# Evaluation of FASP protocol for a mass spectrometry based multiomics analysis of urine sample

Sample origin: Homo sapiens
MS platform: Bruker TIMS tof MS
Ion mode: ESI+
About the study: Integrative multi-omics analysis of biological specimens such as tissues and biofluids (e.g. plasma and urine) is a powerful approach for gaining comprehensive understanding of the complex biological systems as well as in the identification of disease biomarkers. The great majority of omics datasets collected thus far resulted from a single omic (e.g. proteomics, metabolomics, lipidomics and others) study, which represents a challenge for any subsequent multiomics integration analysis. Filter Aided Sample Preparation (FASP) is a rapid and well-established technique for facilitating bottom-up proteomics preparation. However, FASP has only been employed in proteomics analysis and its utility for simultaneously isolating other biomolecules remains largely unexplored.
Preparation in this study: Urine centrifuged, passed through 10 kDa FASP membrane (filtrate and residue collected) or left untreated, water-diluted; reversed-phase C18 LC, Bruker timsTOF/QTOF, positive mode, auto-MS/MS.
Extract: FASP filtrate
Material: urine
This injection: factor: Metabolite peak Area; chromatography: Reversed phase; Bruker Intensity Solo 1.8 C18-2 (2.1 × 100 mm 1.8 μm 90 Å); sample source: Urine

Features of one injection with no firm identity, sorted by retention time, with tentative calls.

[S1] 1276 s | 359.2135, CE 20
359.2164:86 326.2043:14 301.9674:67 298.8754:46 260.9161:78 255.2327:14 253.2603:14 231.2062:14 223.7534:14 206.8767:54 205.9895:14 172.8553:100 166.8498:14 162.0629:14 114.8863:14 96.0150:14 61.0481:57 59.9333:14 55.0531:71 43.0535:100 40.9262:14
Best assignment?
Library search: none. No confident formula. By mass alone: 55.0531 C4H7+, 43.0535 C3H7+.

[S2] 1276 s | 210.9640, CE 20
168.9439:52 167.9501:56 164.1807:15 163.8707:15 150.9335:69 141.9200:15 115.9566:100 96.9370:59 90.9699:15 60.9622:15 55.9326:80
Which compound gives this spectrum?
Likely inorganic or metal-containing ion.

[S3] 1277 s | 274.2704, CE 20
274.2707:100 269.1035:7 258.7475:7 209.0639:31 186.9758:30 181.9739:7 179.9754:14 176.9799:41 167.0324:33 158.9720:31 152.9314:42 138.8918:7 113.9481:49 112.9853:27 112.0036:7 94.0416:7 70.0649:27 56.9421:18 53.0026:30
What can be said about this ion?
Ion formula probably C16H36NO2+. This scan alone may not settle the call. Some main peaks are unassigned, so the spectrum may be mixed. The spectrum may be mixed.

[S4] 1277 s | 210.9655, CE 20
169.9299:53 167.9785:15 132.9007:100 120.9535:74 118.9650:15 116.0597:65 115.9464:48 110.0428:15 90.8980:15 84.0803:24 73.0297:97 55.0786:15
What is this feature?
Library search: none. No confident formula.

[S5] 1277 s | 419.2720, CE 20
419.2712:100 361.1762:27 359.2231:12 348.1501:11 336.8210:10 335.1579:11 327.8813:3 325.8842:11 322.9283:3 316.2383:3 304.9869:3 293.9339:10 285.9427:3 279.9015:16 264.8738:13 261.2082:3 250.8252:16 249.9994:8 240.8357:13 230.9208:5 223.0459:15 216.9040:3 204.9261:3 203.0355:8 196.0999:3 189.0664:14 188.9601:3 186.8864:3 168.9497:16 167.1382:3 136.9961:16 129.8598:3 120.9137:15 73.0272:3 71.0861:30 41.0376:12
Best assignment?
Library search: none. No confident formula. By mass alone: 73.0272 C3H5O2+, 71.0861 C5H11+, 41.0376 C3H5+.

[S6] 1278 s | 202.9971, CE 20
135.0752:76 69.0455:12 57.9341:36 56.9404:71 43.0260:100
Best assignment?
Likely inorganic or metal-containing ion. This scan alone may not settle the call.

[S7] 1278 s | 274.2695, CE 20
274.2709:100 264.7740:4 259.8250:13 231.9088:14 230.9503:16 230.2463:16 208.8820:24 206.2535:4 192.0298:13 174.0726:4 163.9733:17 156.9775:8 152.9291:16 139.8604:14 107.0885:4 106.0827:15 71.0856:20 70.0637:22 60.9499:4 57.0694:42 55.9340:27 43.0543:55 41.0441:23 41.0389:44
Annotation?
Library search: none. No confident formula. By mass alone: 71.0856 C5H11+, 70.0637 C4H8N+, 57.0694 C4H9+, 43.0543 C3H7+, 41.0389 C3H5+. The spectrum may be mixed.

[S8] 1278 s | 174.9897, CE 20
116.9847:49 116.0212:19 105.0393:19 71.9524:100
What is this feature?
Likely inorganic or metal-containing ion.

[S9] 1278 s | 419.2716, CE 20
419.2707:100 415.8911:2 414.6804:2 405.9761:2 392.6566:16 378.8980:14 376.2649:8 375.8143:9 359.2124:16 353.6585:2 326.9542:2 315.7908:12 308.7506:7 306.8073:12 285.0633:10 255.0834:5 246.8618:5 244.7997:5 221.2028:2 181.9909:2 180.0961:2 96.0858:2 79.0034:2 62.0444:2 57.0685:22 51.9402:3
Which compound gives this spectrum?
Ion formula probably C23H40NaO5+. This ion alone may not settle the call.

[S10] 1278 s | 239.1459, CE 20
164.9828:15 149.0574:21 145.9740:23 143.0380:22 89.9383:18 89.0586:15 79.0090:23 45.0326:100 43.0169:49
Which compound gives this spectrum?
[M+H]+ of C10H22O6, probably pentaethylene glycol, OCCOCCOCCOCCOCCO. Class: Organooxygen compounds. This scan alone may not settle the call.
Annotated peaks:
- 43.0169 C2H3O+
- 45.0326 C2H5O+
- 89.0586 C4H9O2+
Ranked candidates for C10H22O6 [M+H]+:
- pentaethylene glycol, OCCOCCOCCOCCOCCO: 0.76
- something else: 0.24

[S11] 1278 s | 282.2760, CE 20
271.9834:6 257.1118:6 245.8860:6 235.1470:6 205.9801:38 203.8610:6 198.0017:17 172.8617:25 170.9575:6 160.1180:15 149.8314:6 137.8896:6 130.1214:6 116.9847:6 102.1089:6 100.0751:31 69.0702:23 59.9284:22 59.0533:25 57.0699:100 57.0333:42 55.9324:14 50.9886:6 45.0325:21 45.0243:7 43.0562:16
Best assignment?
Ion formula probably C18H36NO+. This scan alone may not settle the call.
Annotated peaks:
- 45.0325 C2H5O+
- 57.0333 C3H5O+
- 57.0699 C4H9+
- 69.0702 C5H9+
- 100.0751 C5H10NO+
- 130.1214 C7H16NO+

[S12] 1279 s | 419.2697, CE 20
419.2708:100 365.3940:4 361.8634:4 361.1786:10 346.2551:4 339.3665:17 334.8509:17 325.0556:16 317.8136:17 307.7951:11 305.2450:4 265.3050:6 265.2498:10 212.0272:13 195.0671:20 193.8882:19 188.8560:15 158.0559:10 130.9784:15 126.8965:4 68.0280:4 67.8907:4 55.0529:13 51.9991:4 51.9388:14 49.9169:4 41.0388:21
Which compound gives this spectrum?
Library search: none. No confident formula. By mass alone: 55.0529 C4H7+, 41.0388 C3H5+.

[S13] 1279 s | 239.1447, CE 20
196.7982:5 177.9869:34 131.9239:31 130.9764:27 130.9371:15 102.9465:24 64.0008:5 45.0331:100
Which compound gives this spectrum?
Ion formula C10H23O6+; adduct and structure open. This scan alone may not settle the call. Some main peaks are unassigned, so the spectrum may be mixed.

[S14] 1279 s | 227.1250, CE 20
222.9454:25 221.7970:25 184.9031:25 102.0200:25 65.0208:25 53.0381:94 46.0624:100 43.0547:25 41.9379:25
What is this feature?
Ion formula probably C12H19O4+. This scan alone may not settle the call. Some main peaks are unassigned, so the spectrum may be mixed.

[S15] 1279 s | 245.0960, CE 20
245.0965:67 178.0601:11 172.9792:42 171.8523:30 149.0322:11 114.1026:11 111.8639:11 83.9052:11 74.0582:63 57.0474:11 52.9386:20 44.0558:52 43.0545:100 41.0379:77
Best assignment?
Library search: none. No confident formula. By mass alone: 74.0582 C3H8NO+, 43.0545 C3H7+, 41.0379 C3H5+. The spectrum may be mixed.

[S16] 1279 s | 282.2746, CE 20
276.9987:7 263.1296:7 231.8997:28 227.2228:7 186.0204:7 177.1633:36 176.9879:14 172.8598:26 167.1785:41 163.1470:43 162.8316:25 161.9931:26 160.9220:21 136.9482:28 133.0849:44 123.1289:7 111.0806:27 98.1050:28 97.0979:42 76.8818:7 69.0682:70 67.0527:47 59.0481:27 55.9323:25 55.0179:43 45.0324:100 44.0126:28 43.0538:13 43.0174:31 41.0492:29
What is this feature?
Ion formula probably C18H36NO+. This scan alone may not settle the call.
Annotated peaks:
- 43.0174 C2H3O+
- 43.0538 C3H7+
- 44.0126 CH2NO+
- 45.0324 C2H5O+
- 55.0179 C3H3O+
- 59.0481 C3H7O+
- 67.0527 C5H7+
- 69.0682 C5H9+
- 111.0806 C7H11O+
- 167.1785 C12H23+
Ranked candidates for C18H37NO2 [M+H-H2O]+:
- Palmitoylethanolamide, CCCCCCCCCCCCCCCC(=O)NCCO: 0.05
- something else: 0.95
